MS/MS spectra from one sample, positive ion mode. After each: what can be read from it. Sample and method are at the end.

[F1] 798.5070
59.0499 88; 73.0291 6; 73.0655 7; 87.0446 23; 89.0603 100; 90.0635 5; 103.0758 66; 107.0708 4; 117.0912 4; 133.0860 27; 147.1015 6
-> By mass alone: 103.0758 C5H11O2+, 89.0603 C4H9O2+, 87.0446 C4H7O2+, 73.0655 C4H9O+, 73.0291 C3H5O2+, 59.0499 C3H7O+. Possible markers: 89.0603 (polyethylene glycol unit). Eluted at 332 s.

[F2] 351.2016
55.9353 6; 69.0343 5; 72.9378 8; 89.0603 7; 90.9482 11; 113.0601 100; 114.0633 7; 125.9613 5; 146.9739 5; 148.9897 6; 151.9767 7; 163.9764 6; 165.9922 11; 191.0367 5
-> By mass alone: 113.0601 C6H9O2+, 89.0603 C4H9O2+, 69.0343 C4H5O+. Eluted at 332 s.

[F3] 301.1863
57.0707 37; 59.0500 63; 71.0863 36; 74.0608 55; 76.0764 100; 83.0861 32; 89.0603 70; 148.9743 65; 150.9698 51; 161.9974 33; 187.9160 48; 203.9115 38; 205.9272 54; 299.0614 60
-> By mass alone: 89.0603 C4H9O2+, 83.0861 C6H11+, 76.0764 C3H10NO+, 74.0608 C3H8NO+, 71.0863 C5H11+, 59.0500 C3H7O+. Possible markers: 89.0603 (polyethylene glycol unit). Eluted at 333 s.

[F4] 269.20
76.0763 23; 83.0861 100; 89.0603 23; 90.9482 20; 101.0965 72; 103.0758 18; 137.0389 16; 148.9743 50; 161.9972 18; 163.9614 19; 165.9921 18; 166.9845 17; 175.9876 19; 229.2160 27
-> By mass alone: 83.0861 C6H11+, 76.0763 C3H10NO+. Eluted at 333 s.

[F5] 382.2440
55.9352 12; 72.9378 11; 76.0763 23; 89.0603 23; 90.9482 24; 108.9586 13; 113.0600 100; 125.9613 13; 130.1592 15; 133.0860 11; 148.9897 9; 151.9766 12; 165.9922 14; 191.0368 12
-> By mass alone: 130.1592 C8H20N+, 113.0600 C6H9O2+, 89.0603 C4H9O2+, 76.0763 C3H10NO+. Possible markers: 89.0603 (polyethylene glycol unit). Eluted at 333 s.

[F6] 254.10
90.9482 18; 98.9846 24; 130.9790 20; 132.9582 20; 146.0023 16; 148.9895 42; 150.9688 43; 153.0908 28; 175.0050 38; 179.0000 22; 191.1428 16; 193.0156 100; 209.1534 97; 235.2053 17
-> Unknown. Eluted at 333 s.

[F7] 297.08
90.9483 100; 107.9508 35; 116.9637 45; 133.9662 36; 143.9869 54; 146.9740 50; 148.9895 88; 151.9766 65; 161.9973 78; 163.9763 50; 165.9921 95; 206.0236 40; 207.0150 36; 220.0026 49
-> Reads as iron adduct ion (FeC16H19NO+). Estimated probability 0.77. Eluted at 334 s.

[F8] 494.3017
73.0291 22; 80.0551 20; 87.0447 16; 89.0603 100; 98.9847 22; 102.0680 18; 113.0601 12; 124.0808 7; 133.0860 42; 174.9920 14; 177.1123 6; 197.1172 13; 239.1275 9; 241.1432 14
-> By mass alone: 113.0601 C6H9O2+, 89.0603 C4H9O2+, 87.0447 C4H7O2+, 73.0291 C3H5O2+. Possible markers: 89.0603 (polyethylene glycol unit). Eluted at 334 s.

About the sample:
Species: Theonella swinhoei
Instrument: Q Exactive
Preparation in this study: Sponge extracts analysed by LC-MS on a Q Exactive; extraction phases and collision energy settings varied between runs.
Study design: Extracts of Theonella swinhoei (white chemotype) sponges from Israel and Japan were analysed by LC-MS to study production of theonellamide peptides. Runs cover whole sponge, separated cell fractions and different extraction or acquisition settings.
Dataset: Theonella swinhoei (white chemotype)
MassIVE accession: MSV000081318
